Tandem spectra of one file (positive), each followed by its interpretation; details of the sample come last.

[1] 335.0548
mz[118.0645]=12 C8H8N+, mz[130.0648]=17 C9H8N+, mz[131.0486]=5 C9H7O+, mz[148.0751]=9 C9H10NO+ (C4H7Cl2NO3 lost), mz[158.9734]=17, mz[172.0748]=3, mz[176.9841]=10, mz[177.1020]=5 C10H13N2O+ (C3H4Cl2O3 lost), mz[178.0415]=16 C10H9ClN+ (C3H8ClNO4 lost), mz[190.0860]=8 C11H12NO2+ (C2H5Cl2NO2 lost), mz[220.0512]=3, mz[221.0463]=3, mz[224.0368]=3, mz[227.0136]=7 C10H9Cl2N2+ (C3H8O4 lost), mz[231.9805]=6, mz[233.0464]=3, mz[245.0231]=18 C10H11Cl2N2O+ (C3H6O3 lost), mz[247.9756]=3, mz[252.0315]=9, mz[257.0233]=36 C11H11Cl2N2O+ (C2H6O3 lost), mz[257.0812]=11 C12H16ClNO3+•, mz[258.0067]=3, mz[263.0565]=3, mz[269.0241]=11 C12H11Cl2N2O+ (CH6O3 lost), mz[270.0415]=85, mz[271.0450]=23, mz[272.0789]=6, mz[287.0341]=75 C12H13Cl2N2O2+ (CH4O2 lost), mz[288.0527]=100, mz[289.0549]=24, mz[293.0574]=67 C12H17Cl2NO3+•, mz[294.0600]=16, mz[299.0339]=77 C13H13Cl2N2O2+ (2 H2O lost), mz[300.0376]=6, mz[311.0676]=15, mz[312.0701]=3
-> C13H17Cl2N2O4+; most likely C13H16Cl2N2O4 as [M+H]+. No structure assigned. Likely class: Benzene and substituted derivatives. (p = 0.88). Retention 1.7 min.
Candidates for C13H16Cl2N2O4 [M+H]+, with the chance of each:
- 50% CC(=O)Nc1ccc(C(O)C(CO)NC(=O)C(Cl)Cl)cc1
- 50% other

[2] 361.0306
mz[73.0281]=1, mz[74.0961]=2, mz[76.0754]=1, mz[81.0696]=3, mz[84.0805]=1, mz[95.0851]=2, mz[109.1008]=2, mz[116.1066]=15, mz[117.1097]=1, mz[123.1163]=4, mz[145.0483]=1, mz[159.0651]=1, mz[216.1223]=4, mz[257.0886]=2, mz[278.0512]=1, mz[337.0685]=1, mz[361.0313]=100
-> Tentative composition C15H14KO8+. This ion alone may not settle the call. Retention 1.7 min.

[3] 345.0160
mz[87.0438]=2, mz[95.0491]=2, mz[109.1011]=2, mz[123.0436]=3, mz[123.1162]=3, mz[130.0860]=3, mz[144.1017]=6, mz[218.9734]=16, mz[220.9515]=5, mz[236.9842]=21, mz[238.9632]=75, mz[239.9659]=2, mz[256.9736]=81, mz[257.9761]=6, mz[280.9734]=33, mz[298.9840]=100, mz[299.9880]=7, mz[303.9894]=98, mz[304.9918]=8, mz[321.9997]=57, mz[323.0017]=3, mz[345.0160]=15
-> Reads as inorganic or metal-containing ion. (p = 0.80). Retention 1.7 min.

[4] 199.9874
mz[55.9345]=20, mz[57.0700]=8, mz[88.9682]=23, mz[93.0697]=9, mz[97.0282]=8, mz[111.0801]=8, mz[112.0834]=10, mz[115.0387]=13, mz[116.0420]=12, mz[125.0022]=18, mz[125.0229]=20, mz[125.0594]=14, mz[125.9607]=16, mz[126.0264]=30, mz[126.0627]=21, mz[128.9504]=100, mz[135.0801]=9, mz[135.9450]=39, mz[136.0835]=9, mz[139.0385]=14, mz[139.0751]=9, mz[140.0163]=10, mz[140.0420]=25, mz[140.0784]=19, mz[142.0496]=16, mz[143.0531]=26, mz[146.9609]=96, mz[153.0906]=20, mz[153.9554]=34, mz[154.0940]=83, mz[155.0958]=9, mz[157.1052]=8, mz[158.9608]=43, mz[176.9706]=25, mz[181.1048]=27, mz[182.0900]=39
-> Reads as iron adduct ion (FeC5H8N2O3+). A better scan would help confirm this. (p = 0.92). Retention 1.8 min.

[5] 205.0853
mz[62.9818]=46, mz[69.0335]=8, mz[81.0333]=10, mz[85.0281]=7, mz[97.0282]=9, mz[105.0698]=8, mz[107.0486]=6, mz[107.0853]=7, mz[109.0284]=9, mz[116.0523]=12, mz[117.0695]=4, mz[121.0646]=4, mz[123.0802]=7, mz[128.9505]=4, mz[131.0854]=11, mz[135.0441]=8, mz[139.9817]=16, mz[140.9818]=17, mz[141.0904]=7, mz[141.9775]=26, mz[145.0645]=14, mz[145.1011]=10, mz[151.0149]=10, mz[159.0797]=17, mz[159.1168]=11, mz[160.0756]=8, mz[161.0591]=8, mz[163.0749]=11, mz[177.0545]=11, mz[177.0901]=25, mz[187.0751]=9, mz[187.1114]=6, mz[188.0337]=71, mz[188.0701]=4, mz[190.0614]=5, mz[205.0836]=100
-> Precursor loses CO to 177.0901, C2H2O to 163.0749, CH2O2 to 159.0797, C2H4O2 to 145.0645. By mass alone: 145.1011 C11H13+, 141.0904 C8H13O2+, 131.0854 C10H11+, 123.0802 C8H11O+, 121.0646 C8H9O+, 117.0695 C9H9+, 109.0284 C6H5O2+, 107.0853 C8H11+, 107.0486 C7H7O+, 105.0698 C8H9+, 97.0282 C5H5O2+, 85.0281 C4H5O2+, 81.0333 C5H5O+, 69.0335 C4H5O+. Formula: undetermined. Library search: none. Retention 1.8 min.

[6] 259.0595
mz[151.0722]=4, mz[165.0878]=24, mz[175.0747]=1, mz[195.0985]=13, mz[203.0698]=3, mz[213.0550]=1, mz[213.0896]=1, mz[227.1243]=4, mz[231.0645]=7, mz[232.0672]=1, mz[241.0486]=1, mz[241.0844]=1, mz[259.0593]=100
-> Ion formula C14H11O5+; adduct and structure open. A better scan would help confirm this. Retention 1.7 min.

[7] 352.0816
mz[118.0647]=5 C8H8N+, mz[130.0649]=8 C9H8N+, mz[148.0754]=4, mz[172.0751]=4, mz[177.1016]=3, mz[178.0414]=9 C10H9ClN+ (C3H11ClN2O4 lost), mz[190.0859]=8 C11H12NO2+ (C2H8Cl2N2O2 lost), mz[220.0510]=2, mz[226.9812]=10, mz[245.0235]=9 C10H11Cl2N2O+ (C3H9NO3 lost), mz[257.0235]=21 C11H11Cl2N2O+ (C2H9NO3 lost), mz[258.0072]=3, mz[269.0241]=5 C12H11Cl2N2O+ (CH9NO3 lost), mz[281.0238]=3, mz[287.0341]=96 C12H13Cl2N2O2+ (CH7NO2 lost), mz[288.0371]=8, mz[288.9820]=2, mz[299.0339]=100 C13H13Cl2N2O2+ (2 H2O + NH3 lost), mz[300.0362]=6, mz[317.0442]=11 C13H15Cl2N2O3+ (H2O + NH3 lost), mz[330.0044]=2
-> Tentatively CC(=O)Nc1ccc(C(O)C(CO)NC(=O)C(Cl)Cl)cc1 (C13H16Cl2N2O4, [M+NH4]+). Likely class: Benzene and substituted derivatives. (p = 0.67). Retention 1.7 min.
Candidates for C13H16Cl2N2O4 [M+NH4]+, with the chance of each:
- 67% CC(=O)Nc1ccc(C(O)C(CO)NC(=O)C(Cl)Cl)cc1
- 3% CC(=O)Nc1cccc(C(O)C(CO)NC(=O)C(Cl)Cl)c1 (in silico)
- 30% other

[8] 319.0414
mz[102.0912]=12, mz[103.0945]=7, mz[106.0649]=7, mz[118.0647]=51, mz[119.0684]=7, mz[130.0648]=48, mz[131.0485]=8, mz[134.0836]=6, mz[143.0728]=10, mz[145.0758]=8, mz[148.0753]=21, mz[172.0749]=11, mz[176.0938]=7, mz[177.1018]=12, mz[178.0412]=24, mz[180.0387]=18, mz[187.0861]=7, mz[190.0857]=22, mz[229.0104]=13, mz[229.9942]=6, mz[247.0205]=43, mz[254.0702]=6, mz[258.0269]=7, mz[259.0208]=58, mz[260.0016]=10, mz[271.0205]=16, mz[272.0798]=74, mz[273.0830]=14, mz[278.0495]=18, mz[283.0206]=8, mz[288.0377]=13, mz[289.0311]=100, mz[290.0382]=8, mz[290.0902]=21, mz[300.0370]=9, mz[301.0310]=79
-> Reads as metal adduct ion. (p = 0.62). Retention 1.8 min.

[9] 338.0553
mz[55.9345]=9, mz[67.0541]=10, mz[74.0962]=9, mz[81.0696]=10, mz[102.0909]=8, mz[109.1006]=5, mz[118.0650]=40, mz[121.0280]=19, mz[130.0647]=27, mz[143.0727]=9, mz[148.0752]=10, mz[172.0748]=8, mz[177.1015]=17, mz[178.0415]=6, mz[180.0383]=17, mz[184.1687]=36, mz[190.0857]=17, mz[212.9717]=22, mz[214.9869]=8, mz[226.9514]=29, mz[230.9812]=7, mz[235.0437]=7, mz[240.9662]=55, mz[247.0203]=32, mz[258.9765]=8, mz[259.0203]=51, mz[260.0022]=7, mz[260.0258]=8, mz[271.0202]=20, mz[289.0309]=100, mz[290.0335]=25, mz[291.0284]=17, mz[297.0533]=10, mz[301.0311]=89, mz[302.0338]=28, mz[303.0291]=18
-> Reads as inorganic or metal-containing ion. A better scan would help confirm this. (p = 0.78). Retention 1.8 min.

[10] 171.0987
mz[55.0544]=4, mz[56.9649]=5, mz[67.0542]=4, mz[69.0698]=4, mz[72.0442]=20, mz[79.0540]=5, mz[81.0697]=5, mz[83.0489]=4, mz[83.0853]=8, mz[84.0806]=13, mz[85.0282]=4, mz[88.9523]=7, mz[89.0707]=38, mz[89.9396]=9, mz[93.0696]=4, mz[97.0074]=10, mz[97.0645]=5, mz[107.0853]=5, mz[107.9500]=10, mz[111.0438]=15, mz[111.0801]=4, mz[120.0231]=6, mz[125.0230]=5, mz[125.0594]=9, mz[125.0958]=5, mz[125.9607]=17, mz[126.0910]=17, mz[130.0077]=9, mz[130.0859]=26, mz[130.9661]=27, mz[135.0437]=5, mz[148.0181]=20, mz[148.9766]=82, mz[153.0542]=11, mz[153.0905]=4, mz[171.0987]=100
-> By mass alone: 130.0859 C6H12NO2+, 126.0910 C7H12NO+, 125.0594 C7H9O2+, 111.0438 C6H7O2+, 97.0645 C6H9O+. Formula: undetermined. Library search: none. Retention 1.7 min.

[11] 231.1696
mz[57.0336]=25 C3H5O+ (C8H18N2O2 lost), mz[57.0700]=23 C4H9+ (C7H14N2O3 lost), mz[67.0542]=13 C5H7+ (C6H16N2O3 lost), mz[69.0699]=38 C5H9+ (C6H14N2O3 lost), mz[81.0697]=13 C6H9+ (C5H14N2O3 lost), mz[83.0853]=25 C6H11+ (C5H12N2O3 lost), mz[84.9596]=10, mz[86.0962]=100 C5H12N+ (C6H11NO3 lost), mz[90.0546]=10 C3H8NO2+ (C8H15NO lost), mz[95.0853]=13 C7H11+ (C4H12N2O3 lost), mz[99.0440]=12 C5H7O2+ (C6H16N2O lost), mz[102.0546]=27 C4H8NO2+ (C7H15NO lost), mz[111.0435]=10 C6H7O2+ (C5H16N2O lost), mz[111.0805]=22 C7H11O+ (C4H12N2O2 lost), mz[121.1008]=13 C9H13+ (C2H10N2O3 lost), mz[126.0910]=14 C7H12NO+ (C4H11NO2 lost), mz[128.1064]=80 C7H14NO+ (C4H9NO2 lost), mz[130.0860]=14 C6H12NO2+ (C5H11NO lost), mz[139.0749]=12 C8H11O2+ (C3H12N2O lost), mz[149.0959]=33 C10H13O+ (CH10N2O2 lost), mz[151.0738]=10, mz[153.0780]=33 C8H11NO2+•, mz[156.1013]=13 C8H14NO2+ (C3H9NO lost), mz[158.0963]=43, mz[167.1065]=20 C10H15O2+ (CH8N2O lost), mz[175.0750]=38, mz[179.0689]=10, mz[185.1168]=13 C10H17O3+ (CH6N2 lost), mz[188.0705]=14, mz[195.1013]=35, mz[197.0806]=11, mz[203.0698]=72, mz[203.0862]=10, mz[213.0905]=24, mz[213.1091]=14, mz[214.0864]=13
-> C11H23N2O3+; most likely C11H19NO3 as [M+NH4]+. No structure assigned. A better scan would help confirm this. (p = 0.72). Retention 1.8 min.

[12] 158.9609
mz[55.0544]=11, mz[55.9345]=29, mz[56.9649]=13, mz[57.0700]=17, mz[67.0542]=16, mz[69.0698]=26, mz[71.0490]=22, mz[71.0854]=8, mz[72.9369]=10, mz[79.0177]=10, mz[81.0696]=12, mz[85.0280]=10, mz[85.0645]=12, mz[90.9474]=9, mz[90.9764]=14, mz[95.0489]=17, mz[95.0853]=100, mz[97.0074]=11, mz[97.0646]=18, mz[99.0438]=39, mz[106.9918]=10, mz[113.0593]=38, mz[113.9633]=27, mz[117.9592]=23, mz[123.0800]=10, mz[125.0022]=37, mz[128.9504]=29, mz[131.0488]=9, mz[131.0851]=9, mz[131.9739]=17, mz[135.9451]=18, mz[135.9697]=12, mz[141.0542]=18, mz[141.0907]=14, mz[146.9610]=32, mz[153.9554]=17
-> Reads as iron adduct ion (FeC3H5NO3+). (p = 0.97). Retention 1.8 min.

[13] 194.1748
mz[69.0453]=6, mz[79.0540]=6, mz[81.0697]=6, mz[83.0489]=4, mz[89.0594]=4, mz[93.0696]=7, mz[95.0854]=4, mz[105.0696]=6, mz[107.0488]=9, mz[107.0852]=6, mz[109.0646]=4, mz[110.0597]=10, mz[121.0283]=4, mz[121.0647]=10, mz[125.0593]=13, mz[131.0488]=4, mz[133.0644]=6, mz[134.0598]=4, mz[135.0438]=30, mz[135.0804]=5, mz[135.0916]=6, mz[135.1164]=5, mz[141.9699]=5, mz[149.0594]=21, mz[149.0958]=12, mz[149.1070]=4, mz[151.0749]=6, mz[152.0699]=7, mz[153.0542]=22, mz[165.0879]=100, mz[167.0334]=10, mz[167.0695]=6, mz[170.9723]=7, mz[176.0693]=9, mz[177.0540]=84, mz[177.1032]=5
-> Formula: undetermined. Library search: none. Retention 1.7 min.

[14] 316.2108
mz[62.0601]=5 C2H8NO+, mz[81.0696]=6 C6H9+, mz[84.0806]=3, mz[102.0911]=100 C5H12NO+, mz[103.0943]=3, mz[115.0386]=5 C5H7O3+, mz[116.1066]=6 C6H14NO+, mz[118.0647]=5 C8H8N+ (C8H22O5 lost), mz[123.1164]=23 C9H15+ (C7H15NO5 lost), mz[128.1066]=4 C7H14NO+ (C9H16O4 lost), mz[130.0648]=4 C9H8N+ (C7H22O5 lost), mz[159.0647]=3, mz[176.0914]=4 C7H14NO4+ (C9H16O lost), mz[178.0412]=4, mz[184.1693]=2, mz[190.0858]=2, mz[216.1225]=14 C10H18NO4+ (C6H12O lost), mz[245.0234]=4, mz[257.0234]=6, mz[287.0339]=11, mz[299.0339]=8, mz[316.2106]=52 C16H30NO5+ (precursor)
-> [M+H]+ of C16H29NO5; a weak lead is COC(=O)CCC(=O)OCCN1C(C)(C)CC(O)CC1(C)C or something close to it. (p = 0.52). Retention 1.8 min.
Candidates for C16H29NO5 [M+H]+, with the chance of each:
- 16% COC(=O)CCC(=O)OCCN1C(C)(C)CC(O)CC1(C)C
- 6% C=C(CC(=O)OC)OOCCN1C(C)(C)CC(O)CC1(C)C
- 5% COC(=O)CCC(=O)OCCN1C(C)(C)CCC(O)C1(C)C
- 3% COC(=O)CCC(=O)OC1CC(C)(C)N(CCO)C(C)(C)C1 (in silico)
- 70% other

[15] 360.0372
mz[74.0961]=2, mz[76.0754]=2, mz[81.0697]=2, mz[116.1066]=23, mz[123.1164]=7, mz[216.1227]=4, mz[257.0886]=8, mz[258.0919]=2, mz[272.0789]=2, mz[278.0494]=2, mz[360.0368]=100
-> By mass alone: 123.1164 C9H15+, 116.1066 C6H14NO+, 81.0697 C6H9+, 76.0754 C3H10NO+, 74.0961 C4H12N+. Ranked ion formulas (unconfirmed): C12H17ClNNaO6P+ (78% of fragment height). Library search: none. Retention 1.7 min.

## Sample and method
Organism: Alternaria
Mass spectrometer: Q Exactive
Study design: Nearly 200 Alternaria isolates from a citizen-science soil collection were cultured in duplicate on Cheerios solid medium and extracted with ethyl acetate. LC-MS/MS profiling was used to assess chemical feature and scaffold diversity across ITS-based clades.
Material: fungal culture extract
Method: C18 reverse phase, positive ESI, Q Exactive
Extract: ethyl acetate
Time: 3 weeks
Study: Chemical and Genetic Fungal Diversity
Tags: LCMS, ALTERNARIA
Accession: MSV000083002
